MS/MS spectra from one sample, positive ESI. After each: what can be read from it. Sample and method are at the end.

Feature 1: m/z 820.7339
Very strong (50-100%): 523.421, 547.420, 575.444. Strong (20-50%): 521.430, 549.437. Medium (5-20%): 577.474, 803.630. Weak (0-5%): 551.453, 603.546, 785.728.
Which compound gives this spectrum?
Tentative composition C51H98NO6+. Some main peaks are unassigned, so the spectrum may be mixed. RT = 1624 s

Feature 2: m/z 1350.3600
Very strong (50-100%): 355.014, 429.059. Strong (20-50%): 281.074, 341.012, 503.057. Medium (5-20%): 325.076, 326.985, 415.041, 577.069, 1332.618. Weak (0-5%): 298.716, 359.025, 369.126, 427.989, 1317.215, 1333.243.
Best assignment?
Reads as siloxane background ion. This scan alone may not settle the call. Estimated probability 0.92. RT = 1581 s

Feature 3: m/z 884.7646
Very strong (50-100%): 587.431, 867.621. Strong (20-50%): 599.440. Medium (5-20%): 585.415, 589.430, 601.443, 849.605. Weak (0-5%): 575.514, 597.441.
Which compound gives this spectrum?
Ion formula C56H102NO6+; adduct and structure open. This scan alone may not settle the call. Some main peaks are unassigned, so the spectrum may be mixed. RT = 1611 s

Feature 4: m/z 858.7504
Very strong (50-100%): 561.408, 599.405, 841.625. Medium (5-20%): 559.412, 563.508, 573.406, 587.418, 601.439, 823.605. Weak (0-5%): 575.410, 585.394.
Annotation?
Ion formula C54H100NO6+; adduct and structure open. This scan alone may not settle the call. Some main peaks are unassigned, so the spectrum may be mixed. RT = 1609 s

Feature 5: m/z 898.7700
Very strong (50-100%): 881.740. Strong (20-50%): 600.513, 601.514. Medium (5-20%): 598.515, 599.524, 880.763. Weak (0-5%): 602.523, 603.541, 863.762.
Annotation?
Tentative composition C57H102NO6+. Likely class: Glycerolipids. What was isolated is the M+2 isotope of that ion. Estimated probability 0.86. RT = 1597 s

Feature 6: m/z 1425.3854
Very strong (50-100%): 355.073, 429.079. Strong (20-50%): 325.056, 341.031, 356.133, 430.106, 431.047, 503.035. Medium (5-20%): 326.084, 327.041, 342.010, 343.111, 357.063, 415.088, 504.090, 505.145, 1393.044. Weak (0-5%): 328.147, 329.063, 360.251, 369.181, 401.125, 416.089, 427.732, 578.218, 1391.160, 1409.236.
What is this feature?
Reads as siloxane background ion. This scan alone may not settle the call. Estimated probability 0.93. RT = 1588 s

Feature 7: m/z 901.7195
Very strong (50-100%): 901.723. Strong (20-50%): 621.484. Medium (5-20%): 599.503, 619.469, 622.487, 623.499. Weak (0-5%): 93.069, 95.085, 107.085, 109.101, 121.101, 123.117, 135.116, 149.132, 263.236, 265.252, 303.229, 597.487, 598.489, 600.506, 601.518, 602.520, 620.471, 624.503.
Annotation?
Tentative composition C57H98NaO6+. RT = 1599 s.
Peak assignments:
- m/z 901.723 precursor
- m/z 601.518 C39H69O4+
- m/z 599.503 C39H67O4+
- m/z 597.487 C39H65O4+
- m/z 303.229 C18H32NaO2+
- m/z 263.236 C18H31O+
- m/z 121.101 C9H13+
- m/z 95.085 C7H11+

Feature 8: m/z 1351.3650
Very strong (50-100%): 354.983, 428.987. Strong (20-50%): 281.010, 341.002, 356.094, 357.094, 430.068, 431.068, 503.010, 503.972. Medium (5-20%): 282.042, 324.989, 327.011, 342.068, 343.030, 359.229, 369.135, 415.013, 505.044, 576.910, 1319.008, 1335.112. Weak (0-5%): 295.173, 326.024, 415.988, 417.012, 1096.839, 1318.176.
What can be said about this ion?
Reads as siloxane background ion. This scan alone may not settle the call. Estimated probability 0.93. RT = 1581 s

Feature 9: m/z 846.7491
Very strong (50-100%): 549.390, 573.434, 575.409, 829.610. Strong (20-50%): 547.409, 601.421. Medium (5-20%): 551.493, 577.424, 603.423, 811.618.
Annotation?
Tentative composition C53H100NO6+. This scan alone may not settle the call. Some main peaks are unassigned, so the spectrum may be mixed. RT = 1626 s

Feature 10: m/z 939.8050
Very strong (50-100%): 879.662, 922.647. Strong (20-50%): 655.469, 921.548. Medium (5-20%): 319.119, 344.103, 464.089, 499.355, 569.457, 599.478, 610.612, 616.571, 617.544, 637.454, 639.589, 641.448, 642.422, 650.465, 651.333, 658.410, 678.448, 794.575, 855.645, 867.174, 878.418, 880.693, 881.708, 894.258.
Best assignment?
Tentative composition C59H107N2O6+. This ion alone may not settle the call. RT = 1626 s

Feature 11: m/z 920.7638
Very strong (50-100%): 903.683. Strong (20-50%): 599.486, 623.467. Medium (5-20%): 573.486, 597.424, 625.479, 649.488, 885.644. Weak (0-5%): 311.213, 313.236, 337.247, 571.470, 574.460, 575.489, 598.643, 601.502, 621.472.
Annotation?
Tentative composition C59H102NO6+. RT = 1584 s

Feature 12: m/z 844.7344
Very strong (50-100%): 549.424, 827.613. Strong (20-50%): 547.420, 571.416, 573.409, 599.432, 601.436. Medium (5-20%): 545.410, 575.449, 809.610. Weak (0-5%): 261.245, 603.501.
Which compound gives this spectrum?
Tentative composition C53H98NO6+. Some main peaks are unassigned, so the spectrum may be mixed. RT = 1599 s

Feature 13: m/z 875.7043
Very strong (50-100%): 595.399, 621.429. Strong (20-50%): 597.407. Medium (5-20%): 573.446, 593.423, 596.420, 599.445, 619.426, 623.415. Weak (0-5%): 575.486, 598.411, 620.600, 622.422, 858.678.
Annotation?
Ion formula C55H96NaO6+; adduct and structure open. This scan alone may not settle the call. RT = 1597 s

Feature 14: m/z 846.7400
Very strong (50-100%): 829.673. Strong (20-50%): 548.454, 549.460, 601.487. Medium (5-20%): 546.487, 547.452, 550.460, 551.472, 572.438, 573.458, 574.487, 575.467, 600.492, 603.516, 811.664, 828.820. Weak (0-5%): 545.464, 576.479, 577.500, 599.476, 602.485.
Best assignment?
Tentative composition C53H98NO6+. What was isolated is the M+2 isotope of that ion. RT = 1595 s

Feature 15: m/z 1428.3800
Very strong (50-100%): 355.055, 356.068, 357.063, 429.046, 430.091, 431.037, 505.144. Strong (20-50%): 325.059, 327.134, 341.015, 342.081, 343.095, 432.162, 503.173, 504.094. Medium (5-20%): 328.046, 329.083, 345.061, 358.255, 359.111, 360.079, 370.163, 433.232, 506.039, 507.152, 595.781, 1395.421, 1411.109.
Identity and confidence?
Reads as siloxane background ion. This scan alone may not settle the call. Estimated probability 0.93. RT = 1590 s

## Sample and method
Organism: Homo sapiens
MS platform: LTQ Velos ETD
Run details: clinical group: undiagnosed disease network participant (proband or relative); material: blood plasma; method: LC-MS/MS lipidomics, positive mode
Dataset: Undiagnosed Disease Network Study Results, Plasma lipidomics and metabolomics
